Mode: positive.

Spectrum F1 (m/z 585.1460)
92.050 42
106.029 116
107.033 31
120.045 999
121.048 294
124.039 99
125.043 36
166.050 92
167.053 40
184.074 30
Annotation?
Tentatively Nc1ccccc1C(=O)OC1C(OP(=O)(O)O)C(O)C(COC(=O)c2cccnc2)OC1n1ccc2ccccc21 or a related isomer (C27H26N3O10P, [M+H]+). Class: Indoles and derivatives. What was isolated is the M+1 isotope of that ion. RT 632 s.

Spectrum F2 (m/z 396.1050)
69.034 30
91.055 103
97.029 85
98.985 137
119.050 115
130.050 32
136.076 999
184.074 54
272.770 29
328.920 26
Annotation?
Ion C14H23NO10P+, likely [M+H]+ of C14H22NO10P; structure open. RT 623 s.
Fragment ions: 91.055: C7H7+ | 97.029: C5H5O2+ | 98.985: H4O4P+ | 119.050: C8H7O+ | 136.076: C8H10NO+
Structure candidates for C14H22NO10P [M+H]+, most likely first: NCC(O)c1ccc(OC2OC(COP(=O)(O)O)C(O)C(O)C2O)cc1 (in silico) 14% | something else 86%

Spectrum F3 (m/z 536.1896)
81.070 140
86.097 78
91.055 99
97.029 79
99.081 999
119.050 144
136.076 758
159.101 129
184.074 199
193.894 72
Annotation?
Small ions: 136.076 C8H10NO+, 99.081 C6H11O+, 97.029 C5H5O2+, 86.097 C5H12N+, 81.070 C6H9+. Commonly read as 136.076 (tyrosine immonium), though other structures fit. RT 655 s.

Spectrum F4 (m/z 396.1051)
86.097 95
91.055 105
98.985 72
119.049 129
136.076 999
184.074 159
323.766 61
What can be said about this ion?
Ion C14H23NO10P+, likely [M+H]+ of C14H22NO10P; structure open. RT 575 s.
Fragment ions: 86.097: C5H12N+ | 91.055: C7H7+ | 98.985: H4O4P+ | 119.049: C8H7O+ | 136.076: C8H10NO+
Structure candidates for C14H22NO10P [M+H]+, most likely first: NCC(O)c1ccc(OC2OC(COP(=O)(O)O)C(O)C(O)C2O)cc1 (in silico) 14% | something else 86%

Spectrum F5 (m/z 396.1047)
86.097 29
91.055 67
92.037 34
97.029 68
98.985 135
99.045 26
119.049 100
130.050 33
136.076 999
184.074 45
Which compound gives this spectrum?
Ion C14H23NO10P+, likely [M+H]+ of C14H22NO10P; structure open. RT 624 s.
Fragment ions: 91.055: C7H7+ | 97.029: C5H5O2+ | 98.985: H4O4P+ | 119.049: C8H7O+ | 136.076: C8H10NO+
Structure candidates for C14H22NO10P [M+H]+, most likely first: NCC(O)c1ccc(OC2OC(COP(=O)(O)O)C(O)C(O)C2O)cc1 (in silico) 14% | something else 86%

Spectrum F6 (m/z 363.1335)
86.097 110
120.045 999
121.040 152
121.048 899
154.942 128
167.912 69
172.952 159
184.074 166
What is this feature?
Candidate ion formulas, none certain: C13H23N4O6S+ 0.11. Small ions: 86.097 C5H12N+. RT 567 s.

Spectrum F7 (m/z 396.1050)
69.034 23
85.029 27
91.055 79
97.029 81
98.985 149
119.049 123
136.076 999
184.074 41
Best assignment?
Ion C14H23NO10P+, likely [M+H]+ of C14H22NO10P; structure open. RT 624 s.
Fragment ions: 91.055: C7H7+ | 97.029: C5H5O2+ | 98.985: H4O4P+ | 119.049: C8H7O+ | 136.076: C8H10NO+
Structure candidates for C14H22NO10P [M+H]+, most likely first: NCC(O)c1ccc(OC2OC(COP(=O)(O)O)C(O)C(O)C2O)cc1 (in silico) 14% | something else 86%

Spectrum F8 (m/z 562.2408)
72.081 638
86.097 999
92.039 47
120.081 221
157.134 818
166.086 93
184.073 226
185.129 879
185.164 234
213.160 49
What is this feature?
Small ions: 157.134 C8H17N2O+, 120.081 C8H10N+, 86.097 C5H12N+, 72.081 C4H10N+. Commonly read as 120.081 (phenylalanine immonium), though other structures fit. RT 567 s.

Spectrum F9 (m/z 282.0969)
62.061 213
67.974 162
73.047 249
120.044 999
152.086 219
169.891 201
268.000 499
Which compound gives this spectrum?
Neutral losses: C6H10O5 to 120.044. Small ions: 62.061 C2H8NO+. RT 649 s.

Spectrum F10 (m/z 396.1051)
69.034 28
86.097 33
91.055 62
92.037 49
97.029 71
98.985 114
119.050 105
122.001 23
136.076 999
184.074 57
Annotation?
Ion C14H23NO10P+, likely [M+H]+ of C14H22NO10P; structure open. RT 624 s.
Fragment ions: 91.055: C7H7+ | 97.029: C5H5O2+ | 98.985: H4O4P+ | 119.050: C8H7O+ | 136.076: C8H10NO+
Structure candidates for C14H22NO10P [M+H]+, most likely first: NCC(O)c1ccc(OC2OC(COP(=O)(O)O)C(O)C(O)C2O)cc1 (in silico) 14% | something else 86%

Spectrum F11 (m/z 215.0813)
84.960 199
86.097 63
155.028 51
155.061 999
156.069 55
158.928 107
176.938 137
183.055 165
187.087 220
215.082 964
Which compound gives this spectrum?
Ion C12H11N2O2+, likely [M+H]+ of C12H10N2O2; structure open. RT 586 s.
Fragment ions: 155.061: C10H7N2+ (loss of C2H4O2) | 183.055: C11H7N2O+ (loss of CH4O) | 187.087: C11H11N2O+ (loss of CO) | 215.082: C12H11N2O2+ precursor

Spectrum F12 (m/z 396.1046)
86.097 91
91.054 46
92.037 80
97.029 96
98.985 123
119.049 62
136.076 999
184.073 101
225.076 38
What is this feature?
Ion C14H23NO10P+, likely [M+H]+ of C14H22NO10P; structure open. RT 575 s.
Fragment ions: 86.097: C5H12N+ | 91.054: C7H7+ | 97.029: C5H5O2+ | 98.985: H4O4P+ | 119.049: C8H7O+ | 136.076: C8H10NO+
Structure candidates for C14H22NO10P [M+H]+, most likely first: NCC(O)c1ccc(OC2OC(COP(=O)(O)O)C(O)C(O)C2O)cc1 (in silico) 14% | something else 86%

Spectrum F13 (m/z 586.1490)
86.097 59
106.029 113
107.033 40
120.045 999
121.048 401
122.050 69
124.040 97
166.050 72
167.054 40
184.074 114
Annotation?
Ion formula probably C27H27N3O10P+. What was isolated is the M+2 isotope of that ion. RT 632 s.

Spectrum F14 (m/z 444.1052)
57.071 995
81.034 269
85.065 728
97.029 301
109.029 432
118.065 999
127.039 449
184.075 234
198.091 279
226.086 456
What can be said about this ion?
Small ions: 127.039 C6H7O3+, 118.065 C8H8N+, 109.029 C6H5O2+, 97.029 C5H5O2+, 85.065 C5H9O+, 81.034 C5H5O+. RT 653 s.

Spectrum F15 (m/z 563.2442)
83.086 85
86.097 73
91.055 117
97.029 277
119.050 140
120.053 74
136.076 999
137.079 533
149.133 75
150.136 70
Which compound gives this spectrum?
Small ions: 149.133 C11H17+, 136.076 C8H10NO+, 97.029 C5H5O2+, 91.055 C7H7+, 86.097 C5H12N+, 83.086 C6H11+. Commonly read as 136.076 (tyrosine immonium), though other structures fit. RT 625 s.

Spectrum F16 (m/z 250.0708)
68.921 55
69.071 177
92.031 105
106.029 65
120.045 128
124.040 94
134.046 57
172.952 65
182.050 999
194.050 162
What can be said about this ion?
Small ions: 134.046 C5H4N5+, 124.040 C6H6NO2+, 69.071 C5H9+. RT 627 s.

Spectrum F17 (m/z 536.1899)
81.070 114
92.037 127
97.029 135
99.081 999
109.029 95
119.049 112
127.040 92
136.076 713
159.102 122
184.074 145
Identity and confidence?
Small ions: 159.102 C8H15O3+, 136.076 C8H10NO+, 127.040 C6H7O3+, 109.029 C6H5O2+, 99.081 C6H11O+, 97.029 C5H5O2+, 81.070 C6H9+. Commonly read as 136.076 (tyrosine immonium), though other structures fit. RT 655 s.

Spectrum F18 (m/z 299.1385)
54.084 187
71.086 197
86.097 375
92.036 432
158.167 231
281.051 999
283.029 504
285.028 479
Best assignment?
Small ions: 86.097 C5H12N+, 71.086 C5H11+. Commonly read as 86.097 (leucine or isoleucine immonium), though other structures fit. RT 611 s.

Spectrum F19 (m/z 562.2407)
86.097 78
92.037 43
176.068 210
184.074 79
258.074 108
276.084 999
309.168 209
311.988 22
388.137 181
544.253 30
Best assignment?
Candidate ion formulas, none certain: C30H37NNaO8+ 0.65. Top candidate: [M+Na]+ of C30H37NO8. If C30H37NNaO8+: fragments: 388.137 C18H23NNaO7+, 309.168 C15H26NaO5+, 276.084 C12H15NNaO5+, 258.074 C12H13NNaO4+, 176.068 C8H11NNaO2+, 86.097 C5H12N+. RT 601 s.

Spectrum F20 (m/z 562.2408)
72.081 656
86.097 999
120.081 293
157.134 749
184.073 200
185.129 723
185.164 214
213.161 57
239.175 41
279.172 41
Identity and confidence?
Small ions: 157.134 C8H17N2O+, 120.081 C8H10N+, 86.097 C5H12N+, 72.081 C4H10N+. Commonly read as 120.081 (phenylalanine immonium), though other structures fit. RT 566 s.

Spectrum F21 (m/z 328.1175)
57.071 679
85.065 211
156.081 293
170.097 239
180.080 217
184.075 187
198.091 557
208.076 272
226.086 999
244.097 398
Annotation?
Small ions: 170.097 C12H12N+, 156.081 C11H10N+, 85.065 C5H9O+. RT 652 s.

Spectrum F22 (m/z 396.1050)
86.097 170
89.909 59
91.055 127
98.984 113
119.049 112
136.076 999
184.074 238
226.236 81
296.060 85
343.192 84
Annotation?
Ion C14H23NO10P+, likely [M+H]+ of C14H22NO10P; structure open. RT 575 s.
Fragment ions: 86.097: C5H12N+ | 91.055: C7H7+ | 98.984: H4O4P+ | 119.049: C8H7O+ | 136.076: C8H10NO+
Structure candidates for C14H22NO10P [M+H]+, most likely first: NCC(O)c1ccc(OC2OC(COP(=O)(O)O)C(O)C(O)C2O)cc1 (in silico) 14% | something else 86%

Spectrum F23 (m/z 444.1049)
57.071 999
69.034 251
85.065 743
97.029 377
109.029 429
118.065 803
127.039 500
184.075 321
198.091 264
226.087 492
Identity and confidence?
Candidate ion formulas, none certain: C21H22N3O4S2+ 0.47. Small ions: 127.039 C6H7O3+, 118.065 C8H8N+, 109.029 C6H5O2+, 97.029 C5H5O2+, 85.065 C5H9O+, 69.034 C4H5O+, 57.071 C4H9+. RT 653 s.

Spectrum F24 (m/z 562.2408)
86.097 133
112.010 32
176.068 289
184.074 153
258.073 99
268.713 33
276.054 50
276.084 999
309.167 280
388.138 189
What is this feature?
Candidate ion formulas, none certain: C30H37NNaO8+ 0.65. Top candidate: [M+Na]+ of C30H37NO8. If C30H37NNaO8+: main product ions: 388.138 C18H23NNaO7+, 309.167 C15H26NaO5+, 276.084 C12H15NNaO5+, 258.073 C12H13NNaO4+, 176.068 C8H11NNaO2+, 86.097 C5H12N+. RT 601 s.

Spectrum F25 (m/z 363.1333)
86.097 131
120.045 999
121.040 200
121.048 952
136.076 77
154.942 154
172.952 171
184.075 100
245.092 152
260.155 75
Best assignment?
Small ions: 136.076 C8H10NO+, 86.097 C5H12N+. RT 567 s.

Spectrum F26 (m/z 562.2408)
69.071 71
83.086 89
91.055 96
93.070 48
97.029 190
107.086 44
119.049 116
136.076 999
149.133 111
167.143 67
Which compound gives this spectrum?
Candidate ion formulas, none certain: C25H41NO11P+ 0.69; C30H37NNaO8+ 0.25. If C25H41NO11P+: fragment formulas: 167.143 C11H19O+, 149.133 C11H17+, 136.076 C8H10NO+, 119.049 C8H7O+, 107.086 C8H11+, 97.029 C5H5O2+, 93.070 C7H9+, 91.055 C7H7+, 83.086 C6H11+, 69.071 C5H9+. RT 625 s.

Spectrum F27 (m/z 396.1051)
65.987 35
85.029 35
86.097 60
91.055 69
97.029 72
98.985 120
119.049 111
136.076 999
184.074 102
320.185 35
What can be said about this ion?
Ion C14H23NO10P+, likely [M+H]+ of C14H22NO10P; structure open. RT 623 s.
Fragment ions: 86.097: C5H12N+ | 91.055: C7H7+ | 97.029: C5H5O2+ | 98.985: H4O4P+ | 119.049: C8H7O+ | 136.076: C8H10NO+
Structure candidates for C14H22NO10P [M+H]+, most likely first: NCC(O)c1ccc(OC2OC(COP(=O)(O)O)C(O)C(O)C2O)cc1 (in silico) 14% | something else 86%

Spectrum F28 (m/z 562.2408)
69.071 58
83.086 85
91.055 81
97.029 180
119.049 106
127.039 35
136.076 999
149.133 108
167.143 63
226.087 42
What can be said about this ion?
Candidate ion formulas, none certain: C25H41NO11P+ 0.69; C30H37NNaO8+ 0.25. If C25H41NO11P+: assigned ions: 226.087 C14H12NO2+, 167.143 C11H19O+, 149.133 C11H17+, 136.076 C8H10NO+, 119.049 C8H7O+, 97.029 C5H5O2+, 91.055 C7H7+, 83.086 C6H11+, 69.071 C5H9+. RT 624 s.

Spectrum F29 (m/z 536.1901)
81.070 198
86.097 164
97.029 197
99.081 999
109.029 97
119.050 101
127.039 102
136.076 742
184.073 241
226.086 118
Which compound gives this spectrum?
Candidate ion formulas, none certain: C22H35NO12P+ 0.16. Small ions: 136.076 C8H10NO+, 127.039 C6H7O3+, 109.029 C6H5O2+, 99.081 C6H11O+, 97.029 C5H5O2+, 86.097 C5H12N+, 81.070 C6H9+. Commonly read as 136.076 (tyrosine immonium), though other structures fit. RT 655 s.

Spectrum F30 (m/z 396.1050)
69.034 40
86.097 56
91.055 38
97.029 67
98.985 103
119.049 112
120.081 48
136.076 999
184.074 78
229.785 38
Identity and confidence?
Ion C14H23NO10P+, likely [M+H]+ of C14H22NO10P; structure open. RT 576 s.
Fragment ions: 69.034: C4H5O+ | 86.097: C5H12N+ | 97.029: C5H5O2+ | 98.985: H4O4P+ | 119.049: C8H7O+ | 120.081: C8H10N+ | 136.076: C8H10NO+
Structure candidates for C14H22NO10P [M+H]+, most likely first: NCC(O)c1ccc(OC2OC(COP(=O)(O)O)C(O)C(O)C2O)cc1 (in silico) 14% | something else 86%

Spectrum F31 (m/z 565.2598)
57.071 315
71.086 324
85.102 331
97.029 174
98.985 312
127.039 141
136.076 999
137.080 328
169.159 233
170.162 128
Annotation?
Small ions: 169.159 C11H21O+, 97.029 C5H5O2+, 85.102 C6H13+, 71.086 C5H11+, 57.071 C4H9+. RT 576 s.

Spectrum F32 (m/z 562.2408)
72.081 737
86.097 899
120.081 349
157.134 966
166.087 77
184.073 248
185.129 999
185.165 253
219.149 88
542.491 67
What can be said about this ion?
Small ions: 157.134 C8H17N2O+, 120.081 C8H10N+, 86.097 C5H12N+, 72.081 C4H10N+. Commonly read as 120.081 (phenylalanine immonium), though other structures fit. RT 566 s.

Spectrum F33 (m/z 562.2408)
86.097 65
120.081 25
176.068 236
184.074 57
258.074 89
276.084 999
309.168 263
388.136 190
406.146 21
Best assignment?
Candidate ion formulas, none certain: C30H37NNaO8+ 0.60. Top candidate: [M+Na]+ of C30H37NO8. If C30H37NNaO8+: assigned ions: 388.136 C18H23NNaO7+, 309.168 C15H26NaO5+, 276.084 C12H15NNaO5+, 258.074 C12H13NNaO4+, 176.068 C8H11NNaO2+, 86.097 C5H12N+. RT 601 s.

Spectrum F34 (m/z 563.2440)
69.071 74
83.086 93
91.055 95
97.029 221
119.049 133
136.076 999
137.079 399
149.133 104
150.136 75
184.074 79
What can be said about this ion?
Small ions: 149.133 C11H17+, 136.076 C8H10NO+, 97.029 C5H5O2+, 91.055 C7H7+, 83.086 C6H11+, 69.071 C5H9+. Commonly read as 136.076 (tyrosine immonium), though other structures fit. RT 625 s.

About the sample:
Organism or sample type: Caenorhabditis elegans
MS platform: Q Exactive HF
Preparation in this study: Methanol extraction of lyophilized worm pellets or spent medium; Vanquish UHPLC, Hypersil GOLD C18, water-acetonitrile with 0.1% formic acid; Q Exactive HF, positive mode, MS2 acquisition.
Material: worm body (endo-metabolome)
Genotype: wild type (N2)
Method: MS2 acquisition: prm
Data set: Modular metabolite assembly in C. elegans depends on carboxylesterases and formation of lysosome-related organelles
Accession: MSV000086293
